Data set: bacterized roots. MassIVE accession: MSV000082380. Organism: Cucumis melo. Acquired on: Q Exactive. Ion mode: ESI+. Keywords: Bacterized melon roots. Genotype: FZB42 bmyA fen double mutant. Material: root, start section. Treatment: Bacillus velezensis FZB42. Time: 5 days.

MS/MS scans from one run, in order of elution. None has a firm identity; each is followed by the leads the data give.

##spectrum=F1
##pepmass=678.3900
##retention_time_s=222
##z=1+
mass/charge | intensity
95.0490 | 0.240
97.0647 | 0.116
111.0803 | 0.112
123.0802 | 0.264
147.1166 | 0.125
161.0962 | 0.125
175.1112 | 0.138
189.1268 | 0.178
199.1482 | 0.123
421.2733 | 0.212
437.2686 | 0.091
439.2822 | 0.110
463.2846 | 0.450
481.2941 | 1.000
By mass alone: 147.1166 C11H15+, 111.0803 C7H11O+, 97.0647 C6H9O+, 95.0490 C6H7O+.

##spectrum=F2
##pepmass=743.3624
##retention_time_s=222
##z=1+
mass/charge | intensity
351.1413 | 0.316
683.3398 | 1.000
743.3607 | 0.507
[M+Na]+ of C38H56O13; probably Cucurbitacin B 2-O-beta-D-glucoside, CC(=O)OC(C)(C)C=CC(=O)C(C)(O)C1C(O)CC2(C)C3CC=C4C(CC(OC5OC(CO)C(O)C(O)C5O)C(=O)C4(C)C)C3(C)C(=O)CC12C or a near isomer. Class: Steroids and steroid derivatives.
Possible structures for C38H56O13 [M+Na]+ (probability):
Cucurbitacin B 2-O-beta-D-glucoside, CC(=O)OC(C)(C)C=CC(=O)C(C)(O)C1C(O)CC2(C)C3CC=C4C(CC(OC5OC(CO)C(O)C(O)C5O)C(=O)C4(C)C)C3(C)C(=O)CC12C: 49%
CC(=O)OC(C)(C)C=CC(=O)C(C)(O)C1C(OC2OC(CO)C(O)C(O)C2O)CC2(C)C3CC=C4C(CC(O)C(=O)C4(C)C)C3(C)C(=O)CC12C: 5%
CC(=O)OC(C)(C)C=CC(=O)C(C)(O)C1C(O)CC2(C)C3CC=C4C(CC5OC6OC(CO)C(O)C(O)C6OC5(O)C4(C)C)C3(C)C(=O)CC12C: 5%
something else: 41%
Peak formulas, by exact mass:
743.3607: precursor
683.3398: C36H52NaO11+ (C2H4O2 lost)
351.1413: C16H24NaO7+

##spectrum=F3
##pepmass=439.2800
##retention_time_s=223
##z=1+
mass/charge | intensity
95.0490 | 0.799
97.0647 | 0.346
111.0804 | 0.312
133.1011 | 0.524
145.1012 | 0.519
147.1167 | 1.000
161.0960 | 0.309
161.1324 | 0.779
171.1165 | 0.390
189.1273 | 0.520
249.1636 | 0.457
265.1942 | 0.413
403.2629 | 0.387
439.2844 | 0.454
By mass alone: 171.1165 C13H15+, 161.1324 C12H17+, 147.1167 C11H15+, 145.1012 C11H13+, 133.1011 C10H13+, 111.0804 C7H11O+, 97.0647 C6H9O+, 95.0490 C6H7O+.

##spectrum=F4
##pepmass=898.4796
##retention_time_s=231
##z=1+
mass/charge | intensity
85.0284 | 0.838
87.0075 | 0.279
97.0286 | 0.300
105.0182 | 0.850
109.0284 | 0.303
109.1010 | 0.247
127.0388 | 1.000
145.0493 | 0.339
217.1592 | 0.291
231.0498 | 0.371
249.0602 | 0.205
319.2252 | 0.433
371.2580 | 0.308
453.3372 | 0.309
C45H72NO17+; most likely C45H68O17 as [M+NH4]+. No structure assigned.
Peak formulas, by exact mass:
453.3372: C30H45O3+
371.2580: C24H35O3+
319.2252: C20H31O3+
249.0602: C9H13O8+
231.0498: C9H11O7+
217.1592: C15H21O+
145.0493: C6H9O4+
127.0388: C6H7O3+
109.1010: C8H13+
109.0284: C6H5O2+
105.0182: C3H5O4+
97.0286: C5H5O2+
87.0075: C3H3O3+
85.0284: C4H5O2+

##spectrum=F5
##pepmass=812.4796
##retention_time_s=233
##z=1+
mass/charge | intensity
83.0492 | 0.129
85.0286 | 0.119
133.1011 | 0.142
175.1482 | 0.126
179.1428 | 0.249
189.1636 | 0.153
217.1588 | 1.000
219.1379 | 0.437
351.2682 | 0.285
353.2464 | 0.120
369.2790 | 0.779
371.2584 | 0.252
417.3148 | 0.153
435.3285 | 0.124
C42H70NO14+; most likely C42H66O14 as [M+NH4]+. No structure assigned.
Peak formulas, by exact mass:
417.3148: C30H41O+
371.2584: C24H35O3+
369.2790: C25H37O2+
353.2464: C24H33O2+
351.2682: C25H35O+
219.1379: C14H19O2+
217.1588: C15H21O+
189.1636: C14H21+
179.1428: C12H19O+
175.1482: C13H19+
133.1011: C10H13+
85.0286: C4H5O2+
83.0492: C5H7O+

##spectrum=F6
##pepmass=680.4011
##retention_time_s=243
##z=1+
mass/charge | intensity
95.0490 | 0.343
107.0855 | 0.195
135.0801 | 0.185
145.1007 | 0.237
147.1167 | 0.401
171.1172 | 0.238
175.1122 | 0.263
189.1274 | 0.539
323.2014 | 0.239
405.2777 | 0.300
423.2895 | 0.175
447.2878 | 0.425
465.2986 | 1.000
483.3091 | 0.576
C36H58NO11+; most likely C36H54O11 as [M+NH4]+. No structure assigned.
Peak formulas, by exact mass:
483.3091: C30H43O5+ (C6H15NO6 lost)
423.2895: C28H39O3+
323.2014: C22H27O2+
189.1274: C13H17O+
175.1122: C12H15O+
171.1172: C13H15+
147.1167: C11H15+
145.1007: C11H13+
135.0801: C9H11O+
107.0855: C8H11+
95.0490: C6H7O+

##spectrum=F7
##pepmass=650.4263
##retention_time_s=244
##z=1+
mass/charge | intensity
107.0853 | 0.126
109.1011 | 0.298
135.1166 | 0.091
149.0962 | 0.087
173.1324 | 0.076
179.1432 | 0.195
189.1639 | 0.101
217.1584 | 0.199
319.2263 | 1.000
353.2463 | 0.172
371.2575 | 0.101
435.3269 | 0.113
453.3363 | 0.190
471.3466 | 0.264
C36H60NO9+; most likely C36H56O9 as [M+NH4]+. No structure assigned.
Possible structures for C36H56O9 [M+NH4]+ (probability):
CC(C)=CC1CC(C)(O)C2C(CC3(C)C4CC=C5C(CCC(OC6OC(CO)C(O)C(O)C6O)C5(C)C)C4(C)C(=O)CC23C)O1 (in silico): 14%
something else: 86%
Peak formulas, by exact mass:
471.3466: C30H47O4+ (C6H13NO5 lost)
453.3363: C30H45O3+ (C6H15NO6 lost)
371.2575: C24H35O3+
353.2463: C24H33O2+
319.2263: C20H31O3+
217.1584: C15H21O+
189.1639: C14H21+
179.1432: C12H19O+
173.1324: C13H17+
149.0962: C10H13O+
135.1166: C10H15+
109.1011: C8H13+
107.0853: C8H11+

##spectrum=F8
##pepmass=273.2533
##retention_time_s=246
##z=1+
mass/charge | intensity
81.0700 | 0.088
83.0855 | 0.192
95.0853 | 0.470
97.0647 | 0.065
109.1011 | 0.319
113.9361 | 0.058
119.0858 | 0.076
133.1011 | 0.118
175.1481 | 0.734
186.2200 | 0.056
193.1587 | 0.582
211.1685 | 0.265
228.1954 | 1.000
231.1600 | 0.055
Mass differences fit C2H7N to 228.1954. By mass alone: 109.1011 C8H13+, 95.0853 C7H11+, 83.0855 C6H11+. Candidate ion formulas, none certain: C15H33N2O2+, score 0.16.

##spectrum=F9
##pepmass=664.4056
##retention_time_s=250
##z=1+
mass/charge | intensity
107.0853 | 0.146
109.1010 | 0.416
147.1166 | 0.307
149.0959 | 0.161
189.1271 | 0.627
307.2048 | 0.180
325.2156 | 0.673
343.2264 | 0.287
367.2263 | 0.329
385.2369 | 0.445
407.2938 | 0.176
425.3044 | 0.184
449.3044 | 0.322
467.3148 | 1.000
C36H58NO10+; most likely C36H54O10 as [M+NH4]+. No structure assigned. Class: Steroids and steroid derivatives.
Possible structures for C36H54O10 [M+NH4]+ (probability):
CC(C)=CC1CC(C)(O)C2C(CC3(C)C4CC=C5C(CC(OC6OC(CO)C(O)C(O)C6O)C(=O)C5(C)C)C4(C)C(=O)CC23C)O1 (in silico): 12%
something else: 88%
Peak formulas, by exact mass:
467.3148: C30H43O4+ (C6H15NO6 lost)
425.3044: C28H41O3+
407.2938: C28H39O2+
385.2369: C24H33O4+
367.2263: C24H31O3+
343.2264: C22H31O3+
325.2156: C22H29O2+
307.2048: C22H27O+
189.1271: C13H17O+
149.0959: C10H13O+
147.1166: C11H15+
109.1010: C8H13+
107.0853: C8H11+

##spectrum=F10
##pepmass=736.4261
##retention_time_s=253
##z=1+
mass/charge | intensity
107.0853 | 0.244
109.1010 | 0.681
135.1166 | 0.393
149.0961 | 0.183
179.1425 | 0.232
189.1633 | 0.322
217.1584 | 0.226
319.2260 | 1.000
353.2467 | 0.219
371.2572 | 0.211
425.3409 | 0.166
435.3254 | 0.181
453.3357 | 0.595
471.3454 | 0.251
C39H62NO12+; most likely C39H58O12 as [M+NH4]+. No structure assigned.
Peak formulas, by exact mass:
471.3454: C30H47O4+
453.3357: C30H45O3+
435.3254: C30H43O2+
425.3409: C29H45O2+
371.2572: C24H35O3+
353.2467: C24H33O2+
319.2260: C20H31O3+
217.1584: C15H21O+
189.1633: C14H21+
179.1425: C12H19O+
149.0961: C10H13O+
135.1166: C10H15+
109.1010: C8H13+
107.0853: C8H11+

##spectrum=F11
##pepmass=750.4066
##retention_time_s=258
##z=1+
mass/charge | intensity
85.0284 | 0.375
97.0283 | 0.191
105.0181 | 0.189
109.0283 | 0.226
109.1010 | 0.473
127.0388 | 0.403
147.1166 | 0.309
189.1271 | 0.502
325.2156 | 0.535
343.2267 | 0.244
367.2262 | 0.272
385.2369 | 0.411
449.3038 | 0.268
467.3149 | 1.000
C39H60NO13+; most likely C39H56O13 as [M+NH4]+. No structure assigned.
Possible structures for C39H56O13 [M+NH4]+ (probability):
CC(C)=CC1CC(C)(O)C2C(CC3(C)C4CC=C5C(CC(OC6OC(COC(=O)CC(=O)O)C(O)C(O)C6O)C(=O)C5(C)C)C4(C)C(=O)CC23C)O1 (in silico): 17%
something else: 83%
Peak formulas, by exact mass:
467.3149: C30H43O4+
449.3038: C30H41O3+
385.2369: C24H33O4+
367.2262: C24H31O3+
343.2267: C22H31O3+
325.2156: C22H29O2+
189.1271: C13H17O+
147.1166: C11H15+
127.0388: C6H7O3+
109.1010: C8H13+
109.0283: C6H5O2+
105.0181: C3H5O4+
97.0283: C5H5O2+
85.0284: C4H5O2+

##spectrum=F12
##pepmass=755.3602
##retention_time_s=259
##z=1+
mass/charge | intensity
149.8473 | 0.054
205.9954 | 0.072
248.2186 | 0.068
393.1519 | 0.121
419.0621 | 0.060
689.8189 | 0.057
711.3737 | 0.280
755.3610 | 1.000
C39H56NaO13+; most likely C39H56O13 as [M+Na]+. No structure assigned. A better scan would help confirm this.
Peak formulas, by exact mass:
755.3610: precursor
711.3737: C38H56NaO11+ (CO2 lost)
419.0621: C19H15O11+

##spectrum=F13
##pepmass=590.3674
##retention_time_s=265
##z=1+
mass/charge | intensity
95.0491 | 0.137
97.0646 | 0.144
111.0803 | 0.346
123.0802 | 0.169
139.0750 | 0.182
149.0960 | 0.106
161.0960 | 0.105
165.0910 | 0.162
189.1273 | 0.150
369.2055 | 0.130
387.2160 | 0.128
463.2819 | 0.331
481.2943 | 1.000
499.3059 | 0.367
Tentatively CCC(=O)OC(C)(C)C=CC(=O)C(C)(O)C1C(O)CC2(C)C3CC=C4C(CC(O)C(=O)C4(C)C)C3(C)C(=O)CC12C (C33H48O8, [M+NH4]+). Class: Steroids and steroid derivatives.
Possible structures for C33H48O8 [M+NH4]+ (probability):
CCC(=O)OC(C)(C)C=CC(=O)C(C)(O)C1C(O)CC2(C)C3CC=C4C(CC(O)C(=O)C4(C)C)C3(C)C(=O)CC12C: 62%
something else: 38%
Peak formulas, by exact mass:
499.3059: C30H43O6+ (C3H9NO2 lost)
481.2943: C30H41O5+ (C3H11NO3 lost)
463.2819: C30H39O4+ (C3H13NO4 lost)
387.2160: C23H31O5+
369.2055: C23H29O4+
189.1273: C13H17O+
165.0910: C10H13O2+
161.0960: C11H13O+
149.0960: C10H13O+
139.0750: C8H11O2+
123.0802: C8H11O+
111.0803: C7H11O+
97.0646: C6H9O+
95.0491: C6H7O+

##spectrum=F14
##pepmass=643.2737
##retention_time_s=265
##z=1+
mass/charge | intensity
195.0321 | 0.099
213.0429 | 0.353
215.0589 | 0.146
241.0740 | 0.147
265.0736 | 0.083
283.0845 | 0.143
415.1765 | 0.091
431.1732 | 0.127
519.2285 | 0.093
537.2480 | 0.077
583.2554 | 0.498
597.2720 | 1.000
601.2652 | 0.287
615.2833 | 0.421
Mass differences fit C2H2O to 601.2652. Candidate ion formulas, none certain: C29H48NaO12S+, score 0.16.

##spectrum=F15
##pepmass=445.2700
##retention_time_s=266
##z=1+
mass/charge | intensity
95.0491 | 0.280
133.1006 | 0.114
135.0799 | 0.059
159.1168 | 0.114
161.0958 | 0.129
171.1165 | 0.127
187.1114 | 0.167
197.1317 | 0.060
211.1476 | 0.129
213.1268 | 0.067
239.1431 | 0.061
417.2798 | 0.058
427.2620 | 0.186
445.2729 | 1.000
Candidate ion formulas, none certain: C23H42O6P+, score 0.56. Top candidate: [M+H]+ of C23H41O6P. Assuming C23H42O6P+: assigned ions: 427.2620 C23H40O5P+, 239.1431 C17H19O+, 213.1268 C15H17O+, 211.1476 C16H19+, 197.1317 C15H17+, 187.1114 C13H15O+, 171.1165 C13H15+, 161.0958 C11H13O+, 159.1168 C12H15+, 135.0799 C9H11O+, 133.1006 C10H13+, 95.0491 C6H7O+.

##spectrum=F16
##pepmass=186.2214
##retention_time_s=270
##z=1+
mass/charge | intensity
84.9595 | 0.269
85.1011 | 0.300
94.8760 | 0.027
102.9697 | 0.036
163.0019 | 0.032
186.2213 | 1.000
Ion formula C12H28N+; adduct and structure open.

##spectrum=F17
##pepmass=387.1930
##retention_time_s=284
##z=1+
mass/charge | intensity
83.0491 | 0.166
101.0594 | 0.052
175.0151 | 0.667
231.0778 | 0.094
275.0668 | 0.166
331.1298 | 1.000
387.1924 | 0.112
Tentative composition C21H27N2O5+.
Peak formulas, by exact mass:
387.1924: precursor
331.1298: C17H19N2O5+ (C4H8 lost)
275.0668: C13H11N2O5+ (C8H16 lost)
101.0594: C5H9O2+
83.0491: C5H7O+

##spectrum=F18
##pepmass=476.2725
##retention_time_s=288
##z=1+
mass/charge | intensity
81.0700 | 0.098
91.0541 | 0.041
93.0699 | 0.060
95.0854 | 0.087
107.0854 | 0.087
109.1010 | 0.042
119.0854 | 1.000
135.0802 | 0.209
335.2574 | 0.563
By mass alone: 135.0802 C9H11O+, 119.0854 C9H11+, 107.0854 C8H11+, 95.0854 C7H11+, 93.0699 C7H9+, 81.0700 C6H9+.

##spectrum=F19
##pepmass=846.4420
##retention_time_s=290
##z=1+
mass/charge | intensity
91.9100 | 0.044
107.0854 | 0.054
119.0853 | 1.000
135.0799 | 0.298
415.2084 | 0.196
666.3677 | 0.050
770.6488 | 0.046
By mass alone: 119.0853 C9H11+, 107.0854 C8H11+.

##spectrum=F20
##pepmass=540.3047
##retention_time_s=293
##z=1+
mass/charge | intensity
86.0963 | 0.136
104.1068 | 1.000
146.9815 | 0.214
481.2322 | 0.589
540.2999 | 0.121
C26H48NNaO7P+; most likely C26H48NO7P as [M+Na]+. No structure assigned. Class: Glycerophospholipids.
Peak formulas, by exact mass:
540.2999: precursor
481.2322: C23H39NaO7P+ (C3H9N lost)
146.9815: C2H5NaO4P+
104.1068: C5H14NO+
86.0963: C5H12N+

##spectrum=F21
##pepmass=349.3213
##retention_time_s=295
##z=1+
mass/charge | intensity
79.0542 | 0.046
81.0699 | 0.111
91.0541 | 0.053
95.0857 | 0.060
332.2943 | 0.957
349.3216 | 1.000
A weak lead: FA 18:3 amide of putrescine, C22H40N2O, [M+H]+.
Peak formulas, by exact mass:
349.3216: precursor
332.2943: C22H38NO+ (NH3 lost)
95.0857: C7H11+
91.0541: C7H7+
81.0699: C6H9+
79.0542: C6H7+

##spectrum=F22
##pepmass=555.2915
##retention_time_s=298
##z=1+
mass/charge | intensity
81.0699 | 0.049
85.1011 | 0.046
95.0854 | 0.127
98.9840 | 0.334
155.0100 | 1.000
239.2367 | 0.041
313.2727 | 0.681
Likely the lipid LPI 16:0 (C25H49O12P, [M+H-H2O]+).
Peak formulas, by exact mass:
313.2727: C19H37O3+
239.2367: C16H31O+
155.0100: C3H8O5P+
98.9840: H4O4P+
95.0854: C7H11+
85.1011: C6H13+
81.0699: C6H9+

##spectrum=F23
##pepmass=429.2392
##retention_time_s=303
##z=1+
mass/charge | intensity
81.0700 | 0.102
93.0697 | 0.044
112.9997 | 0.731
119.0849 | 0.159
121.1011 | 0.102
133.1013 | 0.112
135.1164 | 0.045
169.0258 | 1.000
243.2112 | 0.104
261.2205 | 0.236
Tentative composition C22H38O6P+. This ion alone may not settle the call.
Peak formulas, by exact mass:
261.2205: C18H29O+ (C4H9O5P lost)
243.2112: C18H27+ (C4H11O6P lost)
169.0258: C4H10O5P+
135.1164: C10H15+
133.1013: C10H13+
121.1011: C9H13+
119.0849: C9H11+
112.9997: CH6O4P+
93.0697: C7H9+
81.0700: C6H9+

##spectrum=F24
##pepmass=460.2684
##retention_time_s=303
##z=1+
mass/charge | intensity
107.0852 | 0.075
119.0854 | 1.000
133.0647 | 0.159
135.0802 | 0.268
C26H38NO6+; most likely C26H34O6 as [M+NH4]+. No structure assigned. A better scan would help confirm this.
Peak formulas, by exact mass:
135.0802: C9H11O+
133.0647: C9H9O+
119.0854: C9H11+
107.0852: C8H11+

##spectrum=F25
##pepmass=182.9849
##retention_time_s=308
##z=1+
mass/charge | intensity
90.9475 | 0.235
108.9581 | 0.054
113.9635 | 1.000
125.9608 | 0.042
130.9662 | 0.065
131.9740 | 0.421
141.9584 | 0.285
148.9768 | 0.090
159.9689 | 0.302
Likely iron adduct ion: FeC5H7N2O2+.

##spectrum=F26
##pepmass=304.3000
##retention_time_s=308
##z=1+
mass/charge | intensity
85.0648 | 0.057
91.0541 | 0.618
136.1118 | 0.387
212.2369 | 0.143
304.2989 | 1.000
C21H38N+; most likely C21H38N as [M]+. No structure assigned. Class: Benzene and substituted derivatives.
Possible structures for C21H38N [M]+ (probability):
Benzododecinium, CCCCCCCCCCCC[N+](C)(C)Cc1ccccc1: 30%
benzyl-dodecan-2-yl-dimethylazanium, CCCCCCCCCCC(C)[N+](C)(C)Cc1ccccc1: 5%
something else: 65%
Peak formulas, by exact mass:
304.2989: precursor
212.2369: C14H30N+ (C7H8 lost)
136.1118: C9H14N+ (C12H24 lost)
91.0541: C7H7+

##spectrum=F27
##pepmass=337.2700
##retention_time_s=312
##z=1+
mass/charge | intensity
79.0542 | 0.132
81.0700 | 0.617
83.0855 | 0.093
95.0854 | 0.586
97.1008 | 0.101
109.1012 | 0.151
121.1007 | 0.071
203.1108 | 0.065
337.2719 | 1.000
By mass alone: 121.1007 C9H13+, 109.1012 C8H13+, 97.1008 C7H13+, 95.0854 C7H11+, 83.0855 C6H11+, 81.0700 C6H9+, 79.0542 C6H7+. Candidate ion formulas, none certain: C16H37N2O5+, score 0.15.

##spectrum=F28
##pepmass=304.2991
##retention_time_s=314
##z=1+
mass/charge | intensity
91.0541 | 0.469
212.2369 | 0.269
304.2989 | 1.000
Benzododecinium, CCCCCCCCCCCC[N+](C)(C)Cc1ccccc1 or a close isomer (C21H38N, [M]+). Class: Benzene and substituted derivatives.
Possible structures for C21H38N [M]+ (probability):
Benzododecinium, CCCCCCCCCCCC[N+](C)(C)Cc1ccccc1: 97%
something else: 3%
Peak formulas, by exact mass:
304.2989: precursor
212.2369: C14H30N+ (C7H8 lost)
91.0541: C7H7+

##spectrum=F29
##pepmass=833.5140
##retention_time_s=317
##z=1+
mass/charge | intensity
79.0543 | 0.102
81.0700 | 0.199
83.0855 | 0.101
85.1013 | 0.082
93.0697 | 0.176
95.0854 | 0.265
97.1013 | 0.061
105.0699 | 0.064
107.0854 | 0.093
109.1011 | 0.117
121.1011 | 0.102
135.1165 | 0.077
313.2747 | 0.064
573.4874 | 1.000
A weak lead: PI 34:3, C43H77O13P, [M+H]+.
Peak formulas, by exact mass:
573.4874: C37H65O4+
313.2747: C19H37O3+
135.1165: C10H15+
121.1011: C9H13+
109.1011: C8H13+
107.0854: C8H11+
105.0699: C8H9+
97.1013: C7H13+
95.0854: C7H11+
93.0697: C7H9+
85.1013: C6H13+
83.0855: C6H11+
81.0700: C6H9+
79.0543: C6H7+
